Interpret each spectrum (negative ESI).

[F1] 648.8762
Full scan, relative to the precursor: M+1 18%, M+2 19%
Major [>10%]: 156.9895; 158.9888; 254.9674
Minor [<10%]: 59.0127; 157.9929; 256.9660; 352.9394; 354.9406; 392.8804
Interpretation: Probably not a sample metabolite as such: salt cluster ion, C11H13O18Na6K2-. Retention time: 4.9 min.

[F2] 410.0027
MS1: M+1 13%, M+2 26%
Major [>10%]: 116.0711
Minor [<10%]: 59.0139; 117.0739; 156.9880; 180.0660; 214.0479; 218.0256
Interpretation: Small ions: 116.0711 C5H10NO2-, 59.0139 C2H3O2-. Formula candidates: C16H12NO8S2- 0.16. Retention time: 4.9 min.

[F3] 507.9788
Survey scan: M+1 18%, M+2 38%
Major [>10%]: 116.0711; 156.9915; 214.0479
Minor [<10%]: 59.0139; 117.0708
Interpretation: Small ions: 116.0711 C5H10NO2-, 59.0139 C2H3O2-. Formula candidates: C15H11NO17P- 0.10. Retention time: 4.9 min.

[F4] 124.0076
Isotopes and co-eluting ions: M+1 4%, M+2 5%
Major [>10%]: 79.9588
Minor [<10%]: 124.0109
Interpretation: The ion is C2H6NO3S-. A better scan would help confirm this. Retention time: 4.9 min.

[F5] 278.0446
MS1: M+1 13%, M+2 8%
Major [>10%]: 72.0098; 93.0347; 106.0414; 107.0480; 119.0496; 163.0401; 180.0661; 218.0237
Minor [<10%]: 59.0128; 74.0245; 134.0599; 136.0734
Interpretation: Mass differences fit C2H4O2 to 218.0237, H3PO4 to 180.0661. Formula candidates: C9H13NO7P- 0.79; C10H13ClNO6- 0.09. If right, neutral C9H14NO7P, [M-H]-. Under C9H13NO7P-: assigned ions: 218.0237 C7H9NO5P-, 180.0661 C9H10NO3-, 119.0496 C8H7O-, 93.0347 C6H5O-, 72.0098 C2H2NO2-. Retention time: 4.9 min.

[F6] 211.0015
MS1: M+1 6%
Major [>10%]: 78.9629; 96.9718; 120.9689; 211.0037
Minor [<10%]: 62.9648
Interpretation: Tentative composition C5H8O7P-. The call may need more than this one scan. Some main peaks are unassigned, so the spectrum may be mixed. Retention time: 4.9 min.

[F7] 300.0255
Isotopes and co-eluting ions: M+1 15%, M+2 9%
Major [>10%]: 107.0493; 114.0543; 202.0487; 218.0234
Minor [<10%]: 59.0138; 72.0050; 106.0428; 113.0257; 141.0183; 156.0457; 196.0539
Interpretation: Mass differences fit H3PO4 to 202.0487. Small ions: 59.0138 C2H3O2-. Retention time: 5.0 min.

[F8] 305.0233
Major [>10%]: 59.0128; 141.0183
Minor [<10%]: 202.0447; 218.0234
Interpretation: Probably not a sample metabolite as such: salt cluster ion, C8H12O8Na3-. A better scan would help confirm this. Retention time: 5.0 min.

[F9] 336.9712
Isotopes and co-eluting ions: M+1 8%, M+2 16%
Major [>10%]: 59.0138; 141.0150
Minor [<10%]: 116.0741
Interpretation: Probably not a sample metabolite as such: salt cluster ion, C8H12O8NaK2-. A better scan would help confirm this. Retention time: 5.0 min.

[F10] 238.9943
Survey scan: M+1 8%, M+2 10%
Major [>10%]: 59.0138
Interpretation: Probably not a sample metabolite as such: salt cluster ion, C4H9O8PNa-. A better scan would help confirm this. Retention time: 5.0 min.

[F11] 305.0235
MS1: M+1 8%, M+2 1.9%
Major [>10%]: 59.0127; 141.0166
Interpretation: Probably not a sample metabolite as such: salt cluster ion, C8H12O8Na3-. Retention time: 5.0 min.

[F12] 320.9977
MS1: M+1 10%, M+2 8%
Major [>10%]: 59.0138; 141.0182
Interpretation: Probably not a sample metabolite as such: salt cluster ion, C8H12O8Na2K-. Retention time: 5.0 min.

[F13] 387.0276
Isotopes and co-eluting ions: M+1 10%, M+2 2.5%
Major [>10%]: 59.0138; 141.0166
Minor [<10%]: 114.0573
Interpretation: Probably not a sample metabolite as such: salt cluster ion, C10H15O10Na4-. A better scan would help confirm this. Retention time: 5.0 min.

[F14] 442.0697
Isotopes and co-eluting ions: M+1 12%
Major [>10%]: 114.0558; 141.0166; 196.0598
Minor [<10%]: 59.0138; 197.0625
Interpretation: Small ions: 114.0558 C5H8NO2-, 59.0138 C2H3O2-. Retention time: 5.0 min.

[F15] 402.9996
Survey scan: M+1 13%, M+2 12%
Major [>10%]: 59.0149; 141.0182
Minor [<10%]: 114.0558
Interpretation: Probably not a sample metabolite as such: salt cluster ion, C10H15O10Na3K-. A better scan would help confirm this. Retention time: 5.0 min.

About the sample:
Species: Homo sapiens
MS platform: ABI Sciex 6600 TripleTOF
Run details: material: Cultured cells; strain: PLC/PRF/5 (PLC) hepatocellular carcinoma cell line; genotype: wild type; chromatography: HILIC; ACQUITY UPLC BEH Amide (100 x 2.1mm,1.7um)
Data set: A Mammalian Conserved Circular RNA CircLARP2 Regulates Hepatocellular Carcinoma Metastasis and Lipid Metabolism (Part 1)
